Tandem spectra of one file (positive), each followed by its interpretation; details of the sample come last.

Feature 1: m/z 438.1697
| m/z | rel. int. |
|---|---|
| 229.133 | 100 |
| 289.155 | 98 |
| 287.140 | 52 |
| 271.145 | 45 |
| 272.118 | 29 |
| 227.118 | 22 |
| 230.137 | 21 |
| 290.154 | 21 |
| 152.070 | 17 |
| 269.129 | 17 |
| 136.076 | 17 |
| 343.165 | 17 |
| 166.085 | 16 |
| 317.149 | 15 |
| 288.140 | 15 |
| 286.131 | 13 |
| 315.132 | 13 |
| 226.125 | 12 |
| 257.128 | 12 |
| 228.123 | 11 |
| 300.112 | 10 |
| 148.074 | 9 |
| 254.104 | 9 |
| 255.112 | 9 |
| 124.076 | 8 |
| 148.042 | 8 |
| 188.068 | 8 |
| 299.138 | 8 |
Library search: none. No confident formula. Fragments with one fitting formula: 152.070 C8H10NO2+, 136.076 C8H10NO+. Commonly read as 136.076 (tyrosine immonium), though other structures fit. Observed at 4.0 min.

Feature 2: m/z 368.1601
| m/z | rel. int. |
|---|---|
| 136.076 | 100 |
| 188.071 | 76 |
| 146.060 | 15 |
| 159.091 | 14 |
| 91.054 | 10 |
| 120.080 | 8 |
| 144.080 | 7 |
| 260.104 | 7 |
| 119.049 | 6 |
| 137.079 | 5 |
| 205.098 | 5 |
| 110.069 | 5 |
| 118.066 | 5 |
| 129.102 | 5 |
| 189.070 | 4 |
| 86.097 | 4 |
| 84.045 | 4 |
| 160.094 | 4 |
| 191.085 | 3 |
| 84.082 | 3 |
Likely YW dipeptide, NC(Cc1ccc(O)cc1)C(=O)NC(Cc1c[nH]c2ccccc12)C(=O)O or a close isomer (C20H21N3O4, [M+H]+). Likely class: Carboxylic acids and derivatives. (p = 0.73). Observed at 3.9 min.
Possible structures for C20H21N3O4 [M+H]+ (probability): YW dipeptide, NC(Cc1ccc(O)cc1)C(=O)NC(Cc1c[nH]c2ccccc12)C(=O)O 0.73; something else 0.27

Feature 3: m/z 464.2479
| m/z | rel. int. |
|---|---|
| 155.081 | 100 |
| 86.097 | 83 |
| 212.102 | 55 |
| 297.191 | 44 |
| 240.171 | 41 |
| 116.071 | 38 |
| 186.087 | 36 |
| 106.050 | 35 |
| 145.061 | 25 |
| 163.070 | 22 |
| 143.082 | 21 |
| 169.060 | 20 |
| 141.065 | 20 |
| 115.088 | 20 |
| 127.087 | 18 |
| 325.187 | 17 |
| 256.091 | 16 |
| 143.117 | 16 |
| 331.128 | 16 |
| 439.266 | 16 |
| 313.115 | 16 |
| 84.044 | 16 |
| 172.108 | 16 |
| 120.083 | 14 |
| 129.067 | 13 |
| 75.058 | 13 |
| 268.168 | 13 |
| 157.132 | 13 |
Likely formula C20H35N5O6 ([M+Na]+, ion C20H35N5NaO6+). This ion alone may not settle the call. (p = 0.78). Observed at 3.8 min.

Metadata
Organism: Kyphosus sandwicensis
MS platform: maXis
Preparation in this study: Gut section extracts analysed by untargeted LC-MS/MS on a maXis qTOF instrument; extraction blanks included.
Sample metadata: setting: farmed; material: gut (foregut or midgut); treatment: mixed Sargassum and Gracilaria diet
Project: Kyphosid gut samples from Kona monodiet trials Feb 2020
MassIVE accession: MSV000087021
